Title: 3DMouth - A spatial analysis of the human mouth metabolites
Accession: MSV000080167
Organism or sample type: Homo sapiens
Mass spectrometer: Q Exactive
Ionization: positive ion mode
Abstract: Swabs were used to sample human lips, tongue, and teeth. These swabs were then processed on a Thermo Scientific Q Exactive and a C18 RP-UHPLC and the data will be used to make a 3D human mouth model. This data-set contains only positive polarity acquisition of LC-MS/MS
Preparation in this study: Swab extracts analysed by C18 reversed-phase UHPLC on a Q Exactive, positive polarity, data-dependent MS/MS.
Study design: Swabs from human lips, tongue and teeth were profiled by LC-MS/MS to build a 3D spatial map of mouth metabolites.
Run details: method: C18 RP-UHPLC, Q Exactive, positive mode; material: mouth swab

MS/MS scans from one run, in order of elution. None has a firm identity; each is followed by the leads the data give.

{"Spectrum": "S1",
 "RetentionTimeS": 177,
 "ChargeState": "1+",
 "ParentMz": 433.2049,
 "peakList": [[83.0497,7,"C5H7O+"],[111.0443,16,"C6H7O2+"],[127.0754,5,"C7H11O2+"],[129.0546,4,"C6H9O3+"],[155.0702,100],[156.0735,10],[173.0807,21,"C8H13O4+"],[217.1068,16,"C10H17O5+"],[389.1800,7,"C18H29O9+ loss of C2H4O"],[433.1992,28]]}
Assignment: Tentatively 1,4,7,14,17,20-hexaoxacyclohexacosane-8,13,21,26-tetrone, O=C1CCCCC(=O)OCCOCCOC(=O)CCCCC(=O)OCCOCCO1 (C20H32O10, [M+H]+). Likely class: Carboxylic acids and derivatives.
Candidates for C20H32O10 [M+H]+, with the chance of each: 1,4,7,14,17,20-hexaoxacyclohexacosane-8,13,21,26-tetrone, O=C1CCCCC(=O)OCCOCCOC(=O)CCCCC(=O)OCCOCCO1 (0.67) | something else (0.33)

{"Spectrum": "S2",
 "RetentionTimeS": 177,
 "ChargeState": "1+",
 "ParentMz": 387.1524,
 "peakList": [[89.0602,4,"C4H9O2+"],[103.0757,14,"C5H11O2+"],[104.0791,1],[117.0911,11,"C6H13O2+"],[118.0945,1],[133.0857,2],[147.1015,5,"C7H15O3+"],[155.0701,5],[161.1171,3,"C8H17O3+"],[173.0806,2,"C8H13O4+"],[233.0694,1],[343.1628,1,"C17H24N2NaO4+ loss of CO2"],[369.2472,1],[387.1523,100,"precursor"]]}
Assignment: Ion formula probably C18H24N2NaO6+. Another ion of the same compound would help confirm this.

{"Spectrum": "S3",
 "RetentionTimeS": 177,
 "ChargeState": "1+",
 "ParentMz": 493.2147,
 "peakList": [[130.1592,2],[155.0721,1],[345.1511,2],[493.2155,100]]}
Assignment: Ion formula C22H34N2NaO9+; adduct and structure open. Another ion of the same compound would help confirm this.

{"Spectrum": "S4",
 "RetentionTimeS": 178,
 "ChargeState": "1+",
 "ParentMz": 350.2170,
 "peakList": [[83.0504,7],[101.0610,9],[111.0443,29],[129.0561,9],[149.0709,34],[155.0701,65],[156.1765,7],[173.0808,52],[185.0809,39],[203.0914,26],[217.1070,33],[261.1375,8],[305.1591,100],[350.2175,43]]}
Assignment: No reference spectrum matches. Formula candidates: C16H32NO7+, score 0.70. Assuming C16H32NO7+: main product ions: 305.1591 C14H25O7+, 217.1070 C10H17O5+, 203.0914 C9H15O5+, 185.0809 C9H13O4+, 173.0808 C8H13O4+, 111.0443 C6H7O2+. Mass differences fit C2H7N to 305.1591.

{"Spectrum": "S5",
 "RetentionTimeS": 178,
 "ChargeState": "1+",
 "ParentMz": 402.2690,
 "peakList": [[89.0602,89,"C4H9O2+"],[101.0720,5],[103.0757,100,"C5H11O2+"],[123.0933,32],[133.0860,65],[147.1035,36],[149.0709,64],[155.0722,10],[166.0995,11,"C10H14O2+•"],[167.0826,5],[177.1149,17,"C11H15NO+•"],[211.1100,4],[302.1141,5],[385.2503,20]]}
Assignment: Likely formula C17H36O9 ([M+NH4]+, ion C17H40NO9+).
Candidates for C17H36O9 [M+NH4]+, with the chance of each: COCCOCCOCCOCCOCCOCCOCCOCCO (0.30) | something else (0.70)

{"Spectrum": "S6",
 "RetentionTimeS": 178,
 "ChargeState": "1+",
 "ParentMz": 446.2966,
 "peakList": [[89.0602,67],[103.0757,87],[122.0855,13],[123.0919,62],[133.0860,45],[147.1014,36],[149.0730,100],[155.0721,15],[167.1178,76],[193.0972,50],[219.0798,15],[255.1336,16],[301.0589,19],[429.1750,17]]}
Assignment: Ion formula probably C19H44NO10+. Another ion of the same compound would help confirm this. Some main peaks are unassigned, so the spectrum may be mixed.

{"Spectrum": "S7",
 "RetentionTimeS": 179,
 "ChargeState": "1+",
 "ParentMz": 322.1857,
 "peakList": [[83.0496,5,"C5H7O+"],[89.0601,6,"C4H9O2+"],[111.0443,17,"C6H7O2+"],[155.0701,100],[156.0734,11],[173.0807,63,"C8H13O4+"],[174.0840,6],[217.1068,34,"C10H17O5+"],[218.1103,5],[261.1328,10,"C12H21O6+ loss of C2H7NO"],[305.1591,88,"C14H25O7+ loss of NH3"],[306.1624,18]]}
Assignment: Tentatively 1,4,7,10,13-pentaoxacyclononadecane-14,19-dione, O=C1CCCCC(=O)OCCOCCOCCOCCO1 (C14H24O7, [M+NH4]+).
Candidates for C14H24O7 [M+NH4]+, with the chance of each: 1,4,7,10,13-pentaoxacyclononadecane-14,19-dione, O=C1CCCCC(=O)OCCOCCOCCOCCO1 (0.52) | something else (0.48)

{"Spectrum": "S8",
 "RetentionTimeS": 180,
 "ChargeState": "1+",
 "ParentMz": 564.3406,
 "peakList": [[89.0602,6,"C4H9O2+"],[95.0163,14,"C2H7O2S+"],[103.0757,100,"C5H11O2+"],[104.0790,7],[121.0316,6,"C4H9O2S+"],[133.0859,5],[135.0471,5,"C5H11O2S+"],[147.0471,40,"C6H11O2S+"],[147.1015,30,"C7H15O3+"],[165.0576,6],[179.0731,4],[191.0732,21],[235.0993,9]]}
Assignment: Ion formula probably C24H54NO11S+.

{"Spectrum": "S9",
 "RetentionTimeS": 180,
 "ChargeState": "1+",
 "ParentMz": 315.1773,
 "peakList": [[273.1305,11,"C11H22NaO6+ loss of C3H6"],[274.1338,2],[315.1774,100,"precursor"]]}
Assignment: Ion formula probably C14H28NaO6+.

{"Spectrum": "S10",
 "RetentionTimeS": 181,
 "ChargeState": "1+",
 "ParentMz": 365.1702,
 "peakList": [[111.0443,22,"C6H7O2+"],[149.0709,19,"C8H9N2O+"],[155.0701,100],[173.0808,11,"C8H13O4+"],[175.0501,23,"C9H7N2O2+"],[193.0970,23,"C10H13N2O2+"],[213.1020,41,"C13H13N2O+"],[215.1178,18,"C13H15N2O+"],[231.1126,16,"C13H15N2O2+"],[241.0967,16],[259.1074,75,"C14H15N2O3+"],[260.1107,14],[303.1335,11,"C16H19N2O4+ loss of C2H6O2"],[365.1702,45,"precursor"]]}
Assignment: Likely formula C18H24N2O6 ([M+H]+, ion C18H25N2O6+).

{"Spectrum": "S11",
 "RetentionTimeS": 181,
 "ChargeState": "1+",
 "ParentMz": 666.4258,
 "peakList": [[87.0445,14,"C4H7O2+"],[89.0602,97,"C4H9O2+"],[90.0633,4],[103.0757,100,"C5H11O2+ (piece *CCOCCOC)"],[104.0789,6],[117.0911,7,"C6H13O2+"],[131.0703,5,"C6H11O3+"],[133.0859,65],[134.0892,4],[147.1014,36,"C7H15O3+ (piece *CCOCCOCCOC)"],[177.1119,18,"C8H17O4+"]]}
Assignment: Likely COCCOCCOCCOCCOCCOCCOCCOCCOCCOCCOCCOCCOCCOCCO (C29H60O15, [M+NH4]+). Likely class: Organooxygen compounds.
Candidates for C29H60O15 [M+NH4]+, with the chance of each: COCCOCCOCCOCCOCCOCCOCCOCCOCCOCCOCCOCCOCCOCCO (0.72) | something else (0.28)

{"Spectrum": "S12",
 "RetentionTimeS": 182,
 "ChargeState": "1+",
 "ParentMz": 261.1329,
 "peakList": [[83.0497,11,"C5H7O+"],[89.0602,7,"C4H9O2+"],[111.0443,17,"C6H7O2+"],[114.0552,36],[127.0754,7,"C7H11O2+"],[129.0547,7,"C6H9O3+"],[155.0702,100],[156.0735,11],[173.0808,38,"C8H13O4+ loss of C4H8O2"],[217.1069,7,"C10H17O5+ loss of C2H4O"],[261.1330,37,"precursor"]]}
Assignment: Tentatively 1,4,7,10-tetraoxacyclohexadecane-11,16-dione, O=C1CCCCC(=O)OCCOCCOCCO1 (C12H20O6, [M+H]+).
Candidates for C12H20O6 [M+H]+, with the chance of each: 1,4,7,10-tetraoxacyclohexadecane-11,16-dione, O=C1CCCCC(=O)OCCOCCOCCO1 (0.54) | something else (0.46)

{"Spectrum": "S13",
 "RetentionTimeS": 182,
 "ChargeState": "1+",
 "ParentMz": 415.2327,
 "peakList": [[83.0861,11,"C6H11+"],[89.0602,5],[103.0757,6,"C5H11O2+"],[123.0918,100,"C7H11N2+"],[124.0953,8],[149.0709,34,"C8H9N2O+"],[167.0814,63,"C8H11N2O2+"],[168.0850,6],[315.1447,74,"C16H19N4O3+"],[316.1479,18],[397.2234,5,"C22H29N4O3+ loss of H2O"]]}
Assignment: Ion formula probably C22H31N4O4+.

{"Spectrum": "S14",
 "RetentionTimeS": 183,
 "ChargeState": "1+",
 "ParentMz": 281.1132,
 "peakList": [[89.0602,31,"C4H9O2+"],[107.0705,27,"C4H11O3+"],[147.0551,10,"C8H7N2O+"],[149.0709,6,"C8H9N2O+"],[175.0501,18,"C9H7N2O2+"],[193.0608,6,"C9H9N2O3+ loss of C4H8O2"],[193.0971,28,"C10H13N2O2+ loss of C3H4O3"],[194.1007,5],[219.0762,100,"C11H11N2O3+ loss of C2H6O2"],[220.0795,15],[237.0867,40,"C11H13N2O4+ loss of C2H4O"],[238.0901,5],[239.0890,7]]}
Assignment: Ion formula C13H17N2O5+; adduct and structure open. A better scan would help confirm this.
Candidates, with the chance of each: Cc1ccc(NC(=O)OCCO)cc1NC(=O)OCCO as [M+H-H2O]+ (0.27) | C=COC(=O)Nc1cc(NC(=O)OCCO)ccc1C as [M+H]+ (in silico) (0.03) | something else (0.70)

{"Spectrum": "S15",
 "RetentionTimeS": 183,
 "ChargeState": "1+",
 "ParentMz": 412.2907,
 "peakList": [[86.0969,10],[87.0446,17,"C4H7O2+"],[89.0602,100,"C4H9O2+"],[103.0757,29,"C5H11O2+"],[113.0600,5,"C6H9O2+"],[117.0912,22,"C6H13O2+"],[131.0702,7,"C6H11O3+"],[133.0859,86],[134.0891,7],[147.1015,6,"C7H15O3+"],[177.1120,18,"C8H17O4+"],[221.1384,6,"C10H21O5+"],[327.2004,5],[412.2895,12,"precursor"]]}
Assignment: Ion formula probably C19H42NO8+.

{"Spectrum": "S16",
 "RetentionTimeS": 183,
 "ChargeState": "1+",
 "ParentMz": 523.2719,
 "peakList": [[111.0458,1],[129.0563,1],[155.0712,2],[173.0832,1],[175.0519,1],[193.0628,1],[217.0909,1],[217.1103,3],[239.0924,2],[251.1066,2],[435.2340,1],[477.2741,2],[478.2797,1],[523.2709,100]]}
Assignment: Ion formula C22H44NaO12+; adduct and structure open. Another ion of the same compound would help confirm this.

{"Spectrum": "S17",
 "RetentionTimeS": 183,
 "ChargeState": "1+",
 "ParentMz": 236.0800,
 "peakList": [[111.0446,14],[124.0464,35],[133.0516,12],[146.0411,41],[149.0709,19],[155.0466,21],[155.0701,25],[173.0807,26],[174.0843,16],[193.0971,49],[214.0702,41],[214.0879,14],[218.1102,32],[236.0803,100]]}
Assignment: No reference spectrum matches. Formula: undetermined. Fragments with one fitting formula: 111.0446 C6H7O2+.

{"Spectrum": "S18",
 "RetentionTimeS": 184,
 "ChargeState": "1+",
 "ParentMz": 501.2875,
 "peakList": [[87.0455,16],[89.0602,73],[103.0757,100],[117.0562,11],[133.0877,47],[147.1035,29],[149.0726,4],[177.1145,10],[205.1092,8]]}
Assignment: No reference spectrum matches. Formula: undetermined. Fragments with one fitting formula: 103.0757 C5H11O2+, 89.0602 C4H9O2+.

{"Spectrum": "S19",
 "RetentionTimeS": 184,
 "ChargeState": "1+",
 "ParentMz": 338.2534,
 "peakList": [[85.0661,5],[87.0445,27,"C4H7O2+"],[89.0602,100,"C4H9O2+"],[101.0612,9],[103.0757,44,"C5H11O2+"],[129.0910,11,"C7H13O2+"],[131.0717,4],[133.0859,48],[147.1015,15,"C7H15O3+"],[149.0709,10],[177.1148,16,"C11H15NO+•"],[192.0799,6],[338.2534,60,"precursor"]]}
Assignment: Ion formula probably C16H36NO6+.

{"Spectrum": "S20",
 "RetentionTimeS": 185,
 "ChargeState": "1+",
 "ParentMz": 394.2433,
 "peakList": [[88.0760,7,"C4H10NO+"],[89.0609,5,"C4H9O2+"],[111.0442,11,"C6H7O2+"],[155.0702,65],[173.0808,47,"C8H13O4+"],[217.1069,30,"C10H17O5+"],[233.0953,4],[261.1330,23,"C12H21O6+"],[305.1645,6],[320.1645,4],[349.1463,4],[349.1852,68,"C16H29O8+ loss of C2H7N"],[350.1902,10],[394.2433,100,"precursor"]]}
Assignment: Ion formula probably C18H36NO8+. A better scan would help confirm this.

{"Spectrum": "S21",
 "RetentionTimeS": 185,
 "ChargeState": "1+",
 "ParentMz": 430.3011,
 "peakList": [[89.0602,34,"C4H9O2+"],[103.0757,100,"C5H11O2+"],[117.0912,81,"C6H13O2+"],[123.0918,67],[133.0859,18],[147.1015,36,"C7H15O3+"],[149.0709,66],[161.1172,19,"C8H17O3+"],[167.0814,13],[207.1126,26],[283.1650,10],[297.1342,9],[355.1760,12],[430.3006,15,"precursor"]]}
Assignment: Likely formula C19H40O9 ([M+NH4]+, ion C19H44NO9+).

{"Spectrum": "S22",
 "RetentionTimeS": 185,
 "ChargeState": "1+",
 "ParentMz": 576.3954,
 "peakList": [[87.0445,5,"C4H7O2+"],[89.0602,20,"C4H9O2+"],[103.0757,100,"C5H11O2+"],[104.0790,7],[117.0916,5,"C6H13O2+"],[133.0860,14],[147.1014,40,"C7H15O3+"],[177.1143,4],[193.0969,11],[576.3945,50,"precursor"]]}
Assignment: Likely formula C26H54O12 ([M+NH4]+, ion C26H58NO12+). Likely class: Organooxygen compounds.
Candidates for C26H54O12 [M+NH4]+, with the chance of each: COCCOCCOCCOCCOCCOCCOCCOCCOCCOCCOCCOC(C)C (0.47) | CCCOCCOCCOCCOCCOCCOCCOCCOCCOCCOCCOCCOC (0.10) | CCOCCOCCOCCOCCOCCOCCOCCOCCOCCOCCOCCOCC (0.03) | something else (0.40)

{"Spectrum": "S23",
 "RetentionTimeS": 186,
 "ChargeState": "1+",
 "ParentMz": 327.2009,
 "peakList": [[89.0602,100,"C4H9O2+ (piece *CCOCCO)"],[90.0634,5],[106.0654,4],[123.0917,7],[133.0859,56],[151.0865,42],[152.0899,4],[177.1120,13,"C8H17O4+ (piece *CCOCCOCCOCCO)"],[327.2003,7,"precursor"]]}
Assignment: Likely heptaethylene glycol, OCCOCCOCCOCCOCCOCCOCCO (C14H30O8, [M+H]+). Likely class: Organooxygen compounds.
Candidates for C14H30O8 [M+H]+, with the chance of each: heptaethylene glycol, OCCOCCOCCOCCOCCOCCOCCO (0.84) | something else (0.16)

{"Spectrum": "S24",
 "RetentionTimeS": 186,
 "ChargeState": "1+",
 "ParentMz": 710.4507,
 "peakList": [[84.0820,5],[87.0445,17,"C4H7O2+"],[89.0602,100,"C4H9O2+"],[103.0757,99,"C5H11O2+"],[117.0926,7],[131.0716,5],[133.0859,59],[147.1016,28,"C7H15O3+"],[177.1121,16,"C8H17O4+"]]}
Assignment: Tentatively COCCOCCOCCOCCOCCOCCOCCOCCOCCOCCOCCOCCOCCOCCOCCO (C31H64O16, [M+NH4]+).
Candidates for C31H64O16 [M+NH4]+, with the chance of each: COCCOCCOCCOCCOCCOCCOCCOCCOCCOCCOCCOCCOCCOCCOCCO (0.62) | something else (0.38)

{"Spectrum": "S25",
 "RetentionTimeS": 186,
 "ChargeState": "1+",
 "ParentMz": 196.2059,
 "peakList": [[83.0860,6,"C6H11+ (piece *C1CCCCC1)"],[114.1279,21,"C7H16N+ (piece *N(C)C1CCCCC1)"],[115.1313,2],[196.2058,100,"precursor"]]}
Assignment: Likely N,N-Dicyclohexylmethylamine, CN(C1CCCCC1)C1CCCCC1 (C13H25N, [M+H]+). Likely class: Organonitrogen compounds.
Candidates for C13H25N [M+H]+, with the chance of each: N,N-Dicyclohexylmethylamine, CN(C1CCCCC1)C1CCCCC1 (0.88) | N-hept-6-enylcyclohexanamine, C=CCCCCCNC1CCCCC1 (0.05) | something else (0.07)

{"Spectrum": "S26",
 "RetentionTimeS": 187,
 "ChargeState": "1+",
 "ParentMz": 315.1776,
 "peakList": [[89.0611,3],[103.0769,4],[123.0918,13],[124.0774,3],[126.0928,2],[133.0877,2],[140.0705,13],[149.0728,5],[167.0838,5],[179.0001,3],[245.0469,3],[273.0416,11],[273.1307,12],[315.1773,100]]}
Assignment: Ion formula C14H28NaO6+; adduct and structure open. Another ion of the same compound would help confirm this.

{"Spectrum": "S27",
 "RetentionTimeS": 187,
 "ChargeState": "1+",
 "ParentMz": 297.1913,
 "peakList": [[89.0602,68,"C4H9O2+"],[103.0757,100,"C5H11O2+"],[104.0802,6],[123.0933,11],[133.0859,31],[147.1034,16],[149.0710,15],[177.1145,4],[253.0550,7]]}
Assignment: Tentatively hexaethylene glycol monomethyl ether, COCCOCCOCCOCCOCCOCCO (C13H28O7, [M+H]+). A better scan would help confirm this.
Candidates for C13H28O7 [M+H]+, with the chance of each: hexaethylene glycol monomethyl ether, COCCOCCOCCOCCOCCOCCO (0.61) | something else (0.39)

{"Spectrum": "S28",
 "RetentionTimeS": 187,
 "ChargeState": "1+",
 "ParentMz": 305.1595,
 "peakList": [[83.0497,10,"C5H7O+"],[85.0654,6,"C5H9O+"],[87.0445,26,"C4H7O2+"],[89.0601,9,"C4H9O2+"],[103.0756,6,"C5H11O2+"],[111.0443,23,"C6H7O2+"],[123.0916,6],[127.0753,6,"C7H11O2+"],[129.0547,9,"C6H9O3+"],[155.0702,100],[156.0735,9],[173.0807,42,"C8H13O4+"],[217.1069,26,"C10H17O5+ loss of C4H8O2"],[305.1590,11,"precursor"]]}
Assignment: Likely formula C14H24O7 ([M+H]+, ion C14H25O7+).
Candidates, with the chance of each: 1,4,7,10,13-pentaoxacyclononadecane-14,19-dione, O=C1CCCCC(=O)OCCOCCOCCOCCO1 as [M+H]+ (0.37) | bis[2-(2-hydroxyethoxy)ethyl] hexanedioate, O=C(CCCCC(=O)OCCOCCO)OCCOCCO as [M+H-H2O]+ (0.08) | something else (0.55)

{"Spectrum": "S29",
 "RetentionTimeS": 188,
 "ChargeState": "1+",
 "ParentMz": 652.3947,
 "peakList": [[89.0612,9],[95.0173,18,"C2H7O2S+"],[103.0757,100,"C5H11O2+"],[104.0803,5],[117.0924,5],[121.0319,6,"C4H9O2S+"],[147.0472,43,"C6H11O2S+"],[147.1015,32,"C7H15O3+"],[165.0577,6],[191.0734,21],[235.1035,9]]}
Assignment: Ion formula probably C28H62NO13S+.
